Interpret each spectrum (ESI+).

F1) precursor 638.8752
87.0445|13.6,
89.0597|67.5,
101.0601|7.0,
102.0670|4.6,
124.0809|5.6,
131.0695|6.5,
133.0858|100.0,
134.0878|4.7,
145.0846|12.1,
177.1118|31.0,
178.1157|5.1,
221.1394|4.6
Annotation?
Small ions: 133.0858 C6H13O3+, 101.0601 C5H9O2+, 89.0597 C4H9O2+, 87.0445 C4H7O2+. Possible markers: 133.0858 (polyethylene glycol unit), 89.0597 (polyethylene glycol unit). Formula: undetermined. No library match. Eluted at 4.2 min.

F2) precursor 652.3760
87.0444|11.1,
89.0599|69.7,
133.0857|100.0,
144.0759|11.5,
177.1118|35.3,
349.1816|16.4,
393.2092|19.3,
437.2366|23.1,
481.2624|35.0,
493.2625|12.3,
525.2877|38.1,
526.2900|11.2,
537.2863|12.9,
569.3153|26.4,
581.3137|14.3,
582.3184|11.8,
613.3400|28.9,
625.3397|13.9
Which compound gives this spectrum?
Small ions: 133.0857 C6H13O3+, 89.0599 C4H9O2+, 87.0444 C4H7O2+. Possible markers: 133.0857 (polyethylene glycol unit), 89.0599 (polyethylene glycol unit). Formula: undetermined. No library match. Eluted at 4.2 min.

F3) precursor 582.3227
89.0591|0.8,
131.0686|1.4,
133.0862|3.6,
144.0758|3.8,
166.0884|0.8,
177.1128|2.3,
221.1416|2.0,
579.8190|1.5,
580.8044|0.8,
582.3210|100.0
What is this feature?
Small ions: 133.0862 C6H13O3+, 89.0591 C4H9O2+. Possible markers: 133.0862 (polyethylene glycol unit), 89.0591 (polyethylene glycol unit). Formula: undetermined. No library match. Eluted at 4.2 min.

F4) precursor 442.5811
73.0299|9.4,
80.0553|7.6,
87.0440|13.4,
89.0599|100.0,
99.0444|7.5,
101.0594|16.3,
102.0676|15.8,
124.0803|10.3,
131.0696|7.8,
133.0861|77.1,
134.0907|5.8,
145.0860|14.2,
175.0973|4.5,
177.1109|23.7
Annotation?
Small ions: 145.0860 C7H13O3+, 133.0861 C6H13O3+, 101.0594 C5H9O2+, 99.0444 C5H7O2+, 89.0599 C4H9O2+, 87.0440 C4H7O2+. Possible markers: 133.0861 (polyethylene glycol unit), 89.0599 (polyethylene glycol unit). Formula: undetermined. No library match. Eluted at 4.2 min.

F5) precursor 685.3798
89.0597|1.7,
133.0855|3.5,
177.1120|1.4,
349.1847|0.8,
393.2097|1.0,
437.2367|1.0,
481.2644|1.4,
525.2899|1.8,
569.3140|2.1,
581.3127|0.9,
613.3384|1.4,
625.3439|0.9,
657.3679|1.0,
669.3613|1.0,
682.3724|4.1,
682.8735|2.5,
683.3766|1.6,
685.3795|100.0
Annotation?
Small ions: 133.0855 C6H13O3+, 89.0597 C4H9O2+. Possible markers: 133.0855 (polyethylene glycol unit), 89.0597 (polyethylene glycol unit). Formula: undetermined. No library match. Eluted at 4.2 min.

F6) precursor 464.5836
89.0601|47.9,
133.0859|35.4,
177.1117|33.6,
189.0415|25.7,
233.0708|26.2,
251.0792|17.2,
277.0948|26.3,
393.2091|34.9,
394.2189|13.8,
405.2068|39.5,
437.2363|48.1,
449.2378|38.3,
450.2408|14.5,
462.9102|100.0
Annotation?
Small ions: 133.0859 C6H13O3+, 89.0601 C4H9O2+. Possible markers: 133.0859 (polyethylene glycol unit), 89.0601 (polyethylene glycol unit). Formula: undetermined. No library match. Eluted at 4.2 min.

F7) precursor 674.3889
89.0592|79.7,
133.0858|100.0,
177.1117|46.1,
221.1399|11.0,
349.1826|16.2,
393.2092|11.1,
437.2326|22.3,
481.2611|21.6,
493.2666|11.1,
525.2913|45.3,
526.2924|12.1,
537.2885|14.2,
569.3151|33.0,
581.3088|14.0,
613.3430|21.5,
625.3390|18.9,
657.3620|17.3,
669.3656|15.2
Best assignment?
Neutral losses: NH3 to 657.3620. Small ions: 133.0858 C6H13O3+, 89.0592 C4H9O2+. Possible markers: 133.0858 (polyethylene glycol unit), 89.0592 (polyethylene glycol unit). Formula: undetermined. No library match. Eluted at 4.2 min.

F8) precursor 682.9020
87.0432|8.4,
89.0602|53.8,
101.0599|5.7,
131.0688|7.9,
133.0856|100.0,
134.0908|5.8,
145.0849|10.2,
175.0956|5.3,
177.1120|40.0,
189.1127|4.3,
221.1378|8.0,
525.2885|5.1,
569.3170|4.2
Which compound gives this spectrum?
Small ions: 133.0856 C6H13O3+, 101.0599 C5H9O2+, 89.0602 C4H9O2+. Possible markers: 133.0856 (polyethylene glycol unit), 89.0602 (polyethylene glycol unit). Formula: undetermined. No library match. Eluted at 4.2 min.

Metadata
Source given for the study: Marine Sediment
Instrument: impact
This injection: extract: 50% methanol; method: C18 RP-UHPLC, positive mode, Bruker maXis Impact; material: marine reef sediment
Title: SEED Sediment Samples Dec 2018
Keywords: Marine Sediment, Reef, Soil
